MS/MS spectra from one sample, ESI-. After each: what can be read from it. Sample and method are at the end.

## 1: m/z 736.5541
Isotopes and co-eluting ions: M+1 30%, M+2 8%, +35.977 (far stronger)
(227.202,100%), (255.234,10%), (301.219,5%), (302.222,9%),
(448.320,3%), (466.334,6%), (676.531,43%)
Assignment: Probably PC O-30:0, C38H78NO7P, as [M+HCOO]-. It comes off at 608 s. Energy setting: 25.
Fragment ions: 227.202 = C14H27O2-; 255.234 = C16H31O2-; 301.219 = C20H29O2-; 676.531 = C37H75NO7P- (loss of C2H4O2)

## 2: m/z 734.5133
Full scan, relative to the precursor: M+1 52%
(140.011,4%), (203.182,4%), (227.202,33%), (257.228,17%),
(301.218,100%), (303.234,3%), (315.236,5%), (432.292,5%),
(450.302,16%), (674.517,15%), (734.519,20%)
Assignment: Ion formula probably C42H73NO7P-. It comes off at 607 s. Energy setting: 25.
Fragment ions: 203.182 = C15H23-; 227.202 = C14H27O2-; 257.228 = C19H29-; 301.218 = C20H29O2-; 734.519 = precursor

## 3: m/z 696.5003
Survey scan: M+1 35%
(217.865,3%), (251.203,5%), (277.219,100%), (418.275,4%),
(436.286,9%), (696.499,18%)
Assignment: Likely formula C39H72NO7P ([M-H]-, ion C39H71NO7P-). Likely class: Glycerophospholipids. It comes off at 610 s. Energy setting: 25.
Fragment ions: 251.203 = C16H27O2-; 277.219 = C18H29O2-; 436.286 = C21H43NO6P-; 696.499 = precursor

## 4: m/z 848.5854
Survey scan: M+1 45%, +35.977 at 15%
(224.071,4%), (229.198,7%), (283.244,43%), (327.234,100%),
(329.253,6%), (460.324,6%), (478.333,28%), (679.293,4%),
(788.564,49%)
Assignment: Likely formula C47H82NO7P ([M+HCOO]-, ion C48H83NO9P-). It comes off at 617 s. Energy setting: 25.
Fragment ions: 224.071 = C7H15NO5P-; 229.198 = C17H25-; 283.244 = C21H31-; 327.234 = C22H31O2-; 460.324 = C31H42NO2-; 478.333 = C31H44NO3-; 788.564 = C46H79NO7P- (loss of C2H4O2)

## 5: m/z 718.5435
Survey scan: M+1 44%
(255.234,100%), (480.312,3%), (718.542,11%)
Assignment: Probably PE 34:0, C39H78NO8P, as [M-H]-. It comes off at 623 s. Energy setting: 25.
Fragment ions: 255.234 = C16H31O2-; 718.542 = precursor

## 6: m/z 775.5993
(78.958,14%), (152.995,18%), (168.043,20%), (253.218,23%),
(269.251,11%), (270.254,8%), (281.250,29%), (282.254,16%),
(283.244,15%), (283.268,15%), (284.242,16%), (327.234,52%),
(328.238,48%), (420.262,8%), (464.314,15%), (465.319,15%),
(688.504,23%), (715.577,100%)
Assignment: Probably SM 36:1;O2, C41H83N2O6P, as [M+HCOO]-. A better scan would help confirm this. The spectrum may be mixed. It comes off at 616 s. Energy setting: 25.
Fragment ions: 168.043 = C4H11NO4P-; 253.218 = C16H29O2-; 281.250 = C18H33O2-; 283.244 = C21H31-; 327.234 = C22H31O2-; 715.577 = C40H80N2O6P- (loss of C2H4O2)

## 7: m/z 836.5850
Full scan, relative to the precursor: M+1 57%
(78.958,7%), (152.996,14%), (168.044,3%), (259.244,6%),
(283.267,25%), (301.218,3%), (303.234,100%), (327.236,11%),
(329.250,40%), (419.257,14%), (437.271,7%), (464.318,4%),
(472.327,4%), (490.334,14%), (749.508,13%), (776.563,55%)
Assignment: Tentatively the lipid PC O-38:6 (C46H82NO7P, [M+HCOO]-). It comes off at 615 s. Energy setting: 25.
Fragment ions: 152.996 = C3H6O5P-; 259.244 = C19H31-; 303.234 = C20H31O2-; 329.250 = C22H33O2-; 437.271 = C28H37O4-; 776.563 = C45H79NO7P- (loss of C2H4O2)

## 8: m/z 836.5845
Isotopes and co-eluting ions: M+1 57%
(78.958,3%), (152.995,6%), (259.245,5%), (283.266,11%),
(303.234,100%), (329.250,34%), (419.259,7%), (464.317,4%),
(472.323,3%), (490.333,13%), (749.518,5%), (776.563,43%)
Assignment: Tentatively the lipid PC O-38:6 (C46H82NO7P, [M+HCOO]-). It comes off at 607 s. Energy setting: 25.
Fragment ions: 152.995 = C3H6O5P-; 283.266 = C18H35O2-; 303.234 = C20H31O2-; 329.250 = C22H33O2-; 490.333 = C25H49NO6P-; 776.563 = C45H79NO7P- (loss of C2H4O2)

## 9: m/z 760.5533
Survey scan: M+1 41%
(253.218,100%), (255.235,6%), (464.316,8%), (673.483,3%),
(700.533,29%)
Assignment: Likely formula C40H78NO7P ([M+HCOO]-, ion C41H79NO9P-). It comes off at 612 s. Energy setting: 25.
Fragment ions: 253.218 = C16H29O2-; 255.235 = C16H31O2-; 464.316 = C23H47NO6P-; 700.533 = C39H75NO7P- (loss of C2H4O2)

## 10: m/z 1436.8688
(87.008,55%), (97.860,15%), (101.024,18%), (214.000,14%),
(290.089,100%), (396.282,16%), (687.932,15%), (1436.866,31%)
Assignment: Ion formula probably C71H126N3O26-. It comes off at 602 s. Energy setting: 25.
Fragment ions: 101.024 = C4H5O3-; 214.000 = C7H4NO7-; 290.089 = C11H16NO8-; 396.282 = C30H36-•; 1436.866 = precursor
Chance of each structure for C71H127N3O26 [M-H]-: GM2 d20:0/20:2, CCCCCC=CCC=CCCCCCCCCCC(=O)NC(COC1OC(CO)C(OC2OC(CO)C(OC3OC(CO)C(O)C(O)C3NC(C)=O)C(OC3(C(=O)O)CC(O)C(NC(C)=O)C(C(O)C(O)CO)O3)C2O)C(O)C1O)C(O)CCCCCCCCCCCCCCCCC (22%); GM2 d18:0/22:2, CCCCCC=CCC=CCCCCCCCCCCCC(=O)NC(COC1OC(CO)C(OC2OC(CO)C(OC3OC(CO)C(O)C(O)C3NC(C)=O)C(OC3(C(=O)O)CC(O)C(NC(C)=O)C(C(O)C(O)CO)O3)C2O)C(O)C1O)C(O)CCCCCCCCCCCCCCC (15%); GM2 d18:1/22:1, CCCCCCCCC=CCCCCCCCCCCCC(=O)NC(COC1OC(CO)C(OC2OC(CO)C(OC3OC(CO)C(O)C(O)C3NC(C)=O)C(OC3(C(=O)O)CC(O)C(NC(C)=O)C(C(O)C(O)CO)O3)C2O)C(O)C1O)C(O)C=CCCCCCCCCCCCCC (11%); GM2 d20:1/20:1, CCCCCCCCC=CCCCCCCCCCC(=O)NC(COC1OC(CO)C(OC2OC(CO)C(OC3OC(CO)C(O)C(O)C3NC(C)=O)C(OC3(C(=O)O)CC(O)C(NC(C)=O)C(C(O)C(O)CO)O3)C2O)C(O)C1O)C(O)C=CCCCCCCCCCCCCCCC (10%); something else (42%)

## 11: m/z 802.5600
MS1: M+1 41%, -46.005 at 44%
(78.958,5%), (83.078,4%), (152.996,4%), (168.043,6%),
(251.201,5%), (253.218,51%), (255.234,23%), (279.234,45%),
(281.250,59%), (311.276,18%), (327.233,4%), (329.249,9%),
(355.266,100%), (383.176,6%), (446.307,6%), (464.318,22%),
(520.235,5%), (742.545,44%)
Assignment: Ion formula probably C43H81NO10P-. It comes off at 621 s. Energy setting: 25.
Fragment ions: 152.996 = C3H6O5P-; 168.043 = C4H11NO4P-; 253.218 = C16H29O2-; 255.234 = C16H31O2-; 279.234 = C18H31O2-; 281.250 = C18H33O2-; 311.276 = C23H35-; 327.233 = C22H31O2-; 329.249 = C22H33O2-; 355.266 = C24H35O2-

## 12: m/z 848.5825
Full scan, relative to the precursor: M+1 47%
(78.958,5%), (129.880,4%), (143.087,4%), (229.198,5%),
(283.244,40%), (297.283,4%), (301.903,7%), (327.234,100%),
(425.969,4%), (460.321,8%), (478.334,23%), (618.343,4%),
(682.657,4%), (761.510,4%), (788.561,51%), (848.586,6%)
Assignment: Likely formula C47H82NO7P ([M+HCOO]-, ion C48H83NO9P-). It comes off at 603 s. Energy setting: 25.
Fragment ions: 78.958 = O3P-; 229.198 = C17H25-; 283.244 = C21H31-; 327.234 = C22H31O2-; 460.321 = C24H47NO5P-; 478.334 = C31H44NO3-; 788.561 = C46H79NO7P- (loss of C2H4O2); 848.586 = precursor

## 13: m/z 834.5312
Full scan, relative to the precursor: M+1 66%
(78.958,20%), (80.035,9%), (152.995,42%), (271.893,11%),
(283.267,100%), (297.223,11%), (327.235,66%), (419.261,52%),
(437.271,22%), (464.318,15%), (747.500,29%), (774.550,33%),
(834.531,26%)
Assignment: The ion is C46H77NO10P-. It comes off at 604 s. Energy setting: 25.
Fragment ions: 80.035 = CH6NO3-; 152.995 = C3H6O5P-; 297.223 = C21H29O-; 327.235 = C22H31O2-; 419.261 = C28H35O3-; 437.271 = C28H37O4-; 464.318 = C30H42NO3-; 747.500 = C43H72O8P- (loss of C3H5NO2); 834.531 = precursor

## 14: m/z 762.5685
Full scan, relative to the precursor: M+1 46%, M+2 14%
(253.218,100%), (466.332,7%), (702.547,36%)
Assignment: Tentatively the lipid PC O-32:1 (C40H80NO7P, [M+HCOO]-). It comes off at 619 s. Energy setting: 25.
Fragment ions: 253.218 = C16H29O2-; 466.332 = C23H49NO6P-; 702.547 = C39H77NO7P- (loss of C2H4O2)

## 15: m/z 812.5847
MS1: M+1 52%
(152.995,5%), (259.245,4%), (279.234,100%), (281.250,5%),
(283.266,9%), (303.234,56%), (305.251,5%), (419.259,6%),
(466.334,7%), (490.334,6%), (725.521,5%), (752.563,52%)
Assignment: Likely formula C44H82NO7P ([M+HCOO]-, ion C45H83NO9P-). It comes off at 616 s. Energy setting: 25.
Fragment ions: 152.995 = C3H6O5P-; 279.234 = C18H31O2-; 281.250 = C18H33O2-; 283.266 = C18H35O2-; 303.234 = C20H31O2-; 419.259 = C28H35O3-; 752.563 = C43H79NO7P- (loss of C2H4O2)

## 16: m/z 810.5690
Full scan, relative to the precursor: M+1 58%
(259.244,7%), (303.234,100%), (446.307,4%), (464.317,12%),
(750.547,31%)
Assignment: Tentatively the lipid PC O-36:5 (C44H80NO7P, [M+HCOO]-). It comes off at 602 s. Energy setting: 25.
Fragment ions: 259.244 = C19H31-; 303.234 = C20H31O2-; 464.317 = C23H47NO6P-; 750.547 = C43H77NO7P- (loss of C2H4O2)

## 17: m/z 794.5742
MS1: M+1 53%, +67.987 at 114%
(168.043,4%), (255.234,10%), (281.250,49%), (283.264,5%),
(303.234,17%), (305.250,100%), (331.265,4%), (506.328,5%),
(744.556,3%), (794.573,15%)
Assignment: Likely formula C45H82NO8P ([M-H]-, ion C45H81NO8P-). It comes off at 626 s. Energy setting: 25.
Fragment ions: 168.043 = C4H11NO4P-; 255.234 = C16H31O2-; 281.250 = C18H33O2-; 303.234 = C20H31O2-; 305.250 = C20H33O2-; 506.328 = C25H49NO7P-; 794.573 = precursor
Chance of each structure for C45H82NO8P [M-H]-: PE-NMe2(20:3(5Z,8Z,11Z)/18:1(11Z)), CCCCCCC=CCCCCCCCCCC(=O)OC(COC(=O)CCCC=CCC=CCC=CCCCCCCCC)COP(=O)(O)OCCN(C)C (20%); PE-NMe2(18:1(11Z)/20:3(8Z,11Z,14Z)), CCCCCC=CCC=CCC=CCCCCCCC(=O)OC(COC(=O)CCCCCCCCCC=CCCCCCC)COP(=O)(O)OCCN(C)C (16%); something else (64%)

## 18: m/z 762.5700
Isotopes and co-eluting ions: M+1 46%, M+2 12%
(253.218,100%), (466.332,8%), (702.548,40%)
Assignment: Tentatively the lipid PC O-32:1 (C40H80NO7P, [M+HCOO]-). It comes off at 612 s. Energy setting: 25.
Fragment ions: 253.218 = C16H29O2-; 466.332 = C23H49NO6P-; 702.548 = C39H77NO7P- (loss of C2H4O2)

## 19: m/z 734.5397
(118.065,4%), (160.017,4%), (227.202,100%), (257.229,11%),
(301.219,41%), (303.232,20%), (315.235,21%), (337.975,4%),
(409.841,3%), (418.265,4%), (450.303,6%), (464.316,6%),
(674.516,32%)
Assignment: Tentatively the lipid PC O-30:1 (C38H76NO7P, [M+HCOO]-). It comes off at 604 s. Energy setting: 25.
Fragment ions: 160.017 = C5H7NO3P-; 227.202 = C14H27O2-; 257.229 = C19H29-; 301.219 = C20H29O2-; 315.235 = C21H31O2-; 464.316 = C23H47NO6P-; 674.516 = C37H73NO7P- (loss of C2H4O2)

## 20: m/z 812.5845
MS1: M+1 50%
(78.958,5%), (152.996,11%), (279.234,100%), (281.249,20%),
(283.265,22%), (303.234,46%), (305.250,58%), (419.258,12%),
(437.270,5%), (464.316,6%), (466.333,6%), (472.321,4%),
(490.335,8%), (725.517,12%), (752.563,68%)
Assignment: Likely formula C44H82NO7P ([M+HCOO]-, ion C45H83NO9P-). It comes off at 623 s. Energy setting: 25.
Fragment ions: 152.996 = C3H6O5P-; 279.234 = C18H31O2-; 281.249 = C18H33O2-; 283.265 = C18H35O2-; 303.234 = C20H31O2-; 305.250 = C20H33O2-; 419.258 = C21H40O6P-; 437.270 = C21H42O7P-; 464.316 = C23H47NO6P-; 466.333 = C23H49NO6P-; 752.563 = C43H79NO7P- (loss of C2H4O2)

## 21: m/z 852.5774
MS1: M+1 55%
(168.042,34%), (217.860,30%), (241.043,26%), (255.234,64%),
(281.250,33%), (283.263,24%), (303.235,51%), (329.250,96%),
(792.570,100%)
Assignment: Tentatively the lipid PC 38:5 (C46H82NO8P, [M+HCOO]-). It comes off at 607 s. Energy setting: 25.
Fragment ions: 255.234 = C16H31O2-; 281.250 = C18H33O2-; 303.235 = C20H31O2-; 329.250 = C22H33O2-; 792.570 = C46H81O8P-•

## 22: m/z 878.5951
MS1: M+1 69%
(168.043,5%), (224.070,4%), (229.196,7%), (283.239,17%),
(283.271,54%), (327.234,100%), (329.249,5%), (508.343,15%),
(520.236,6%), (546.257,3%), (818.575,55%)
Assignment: Tentatively the lipid PC 40:6 (C48H84NO8P, [M+HCOO]-). It comes off at 624 s. Energy setting: 25.
Fragment ions: 168.043 = C4H11NO4P-; 229.196 = C17H25-; 327.234 = C22H31O2-; 329.249 = C22H33O2-; 508.343 = C25H51NO7P-; 818.575 = C47H81NO8P- (loss of C2H4O2)

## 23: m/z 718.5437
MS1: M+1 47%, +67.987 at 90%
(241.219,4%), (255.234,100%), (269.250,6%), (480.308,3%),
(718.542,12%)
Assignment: Probably PE 34:0, C39H78NO8P, as [M-H]-. It comes off at 616 s. Energy setting: 25.
Fragment ions: 241.219 = C15H29O2-; 255.234 = C16H31O2-; 269.250 = C17H33O2-; 718.542 = precursor

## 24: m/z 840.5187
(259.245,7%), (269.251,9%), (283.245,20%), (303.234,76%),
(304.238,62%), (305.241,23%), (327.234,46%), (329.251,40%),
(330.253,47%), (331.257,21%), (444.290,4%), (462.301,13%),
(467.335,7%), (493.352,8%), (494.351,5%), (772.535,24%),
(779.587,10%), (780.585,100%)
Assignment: The ion is C46H76NNaO9P-. Another ion of the same compound would help confirm this. The spectrum may be mixed. It comes off at 610 s. Energy setting: 25.

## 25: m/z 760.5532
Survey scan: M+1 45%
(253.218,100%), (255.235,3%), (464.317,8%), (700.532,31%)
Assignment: Tentatively the lipid PC O-32:2 (C40H78NO7P, [M+HCOO]-). It comes off at 606 s. Energy setting: 25.
Fragment ions: 253.218 = C16H29O2-; 464.317 = C23H47NO6P-; 700.532 = C39H75NO7P- (loss of C2H4O2)

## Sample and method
Organism or sample type: Homo sapiens
Acquired on: ABI Sciex 6600 TripleTOF
Study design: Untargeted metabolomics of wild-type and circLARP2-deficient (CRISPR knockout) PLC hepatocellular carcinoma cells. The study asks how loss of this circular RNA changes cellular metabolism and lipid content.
Genotype: wild type
Material: Cultured cells
Strain: PLC/PRF/5 (PLC) hepatocellular carcinoma cell line
Sample: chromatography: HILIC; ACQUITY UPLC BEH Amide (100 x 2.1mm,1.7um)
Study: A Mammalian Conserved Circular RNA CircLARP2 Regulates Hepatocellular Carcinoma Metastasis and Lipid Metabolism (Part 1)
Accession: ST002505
